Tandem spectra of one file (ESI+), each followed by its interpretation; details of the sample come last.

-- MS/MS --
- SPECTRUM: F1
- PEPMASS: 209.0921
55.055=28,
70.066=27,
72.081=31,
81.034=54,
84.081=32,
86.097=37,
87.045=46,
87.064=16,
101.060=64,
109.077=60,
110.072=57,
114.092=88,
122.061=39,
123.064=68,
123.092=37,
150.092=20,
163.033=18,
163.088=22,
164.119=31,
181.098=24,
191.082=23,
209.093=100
Likely formula C10H12N2O3 ([M+H]+, ion C10H13N2O3+). Estimated probability 0.81. CE 30.
Peak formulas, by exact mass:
209.093 = C10H13N2O3+ (precursor)
181.098 = C9H13N2O2+
163.088 = C9H11N2O+
150.092 = C9H12NO+
123.092 = C7H11N2+
122.061 = C7H8NO+
109.077 = C6H9N2+
101.060 = C5H9O2+
87.045 = C4H7O2+
84.081 = C5H10N+
81.034 = C5H5O+
72.081 = C4H10N+
70.066 = C4H8N+
55.055 = C4H7+

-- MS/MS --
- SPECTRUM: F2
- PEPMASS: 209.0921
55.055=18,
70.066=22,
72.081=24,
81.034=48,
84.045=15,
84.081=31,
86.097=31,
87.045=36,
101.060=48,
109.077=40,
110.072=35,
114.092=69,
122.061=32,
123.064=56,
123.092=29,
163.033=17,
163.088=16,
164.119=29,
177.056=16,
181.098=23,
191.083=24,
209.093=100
Likely formula C10H12N2O3 ([M+H]+, ion C10H13N2O3+). Estimated probability 0.72. CE 30.
Peak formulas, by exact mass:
209.093 = C10H13N2O3+ (precursor)
191.083 = C10H11N2O2+
181.098 = C9H13N2O2+
163.088 = C9H11N2O+
123.092 = C7H11N2+
122.061 = C7H8NO+
109.077 = C6H9N2+
101.060 = C5H9O2+
87.045 = C4H7O2+
84.081 = C5H10N+
84.045 = C4H6NO+
81.034 = C5H5O+
72.081 = C4H10N+
70.066 = C4H8N+
55.055 = C4H7+

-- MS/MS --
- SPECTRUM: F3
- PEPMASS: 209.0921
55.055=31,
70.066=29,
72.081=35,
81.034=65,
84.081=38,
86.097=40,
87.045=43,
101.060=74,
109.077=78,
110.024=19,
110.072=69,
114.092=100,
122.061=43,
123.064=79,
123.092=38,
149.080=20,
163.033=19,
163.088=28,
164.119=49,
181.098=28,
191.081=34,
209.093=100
Mass differences fit H2O to 191.081, CO to 181.098, CH2O2 to 163.088, C3H2O3 to 123.092. By mass alone: 123.092 C7H11N2+, 122.061 C7H8NO+, 114.092 C6H12NO+, 110.024 C5H4NO2+, 109.077 C6H9N2+, 101.060 C5H9O2+, 87.045 C4H7O2+, 86.097 C5H12N+, 84.081 C5H10N+, 81.034 C5H5O+, 72.081 C4H10N+, 70.066 C4H8N+, 55.055 C4H7+. Commonly read as 86.097 (leucine or isoleucine immonium), 84.081 (lysine or pipecolate immonium), 70.066 (proline immonium), though other structures fit. CE 30.

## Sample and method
Instrument: Thermo Orbitrap Exploris 480
Study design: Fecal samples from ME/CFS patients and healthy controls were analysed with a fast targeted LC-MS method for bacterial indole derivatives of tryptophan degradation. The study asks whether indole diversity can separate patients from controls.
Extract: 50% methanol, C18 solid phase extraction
Material: feces
Clinical group: healthy control
Run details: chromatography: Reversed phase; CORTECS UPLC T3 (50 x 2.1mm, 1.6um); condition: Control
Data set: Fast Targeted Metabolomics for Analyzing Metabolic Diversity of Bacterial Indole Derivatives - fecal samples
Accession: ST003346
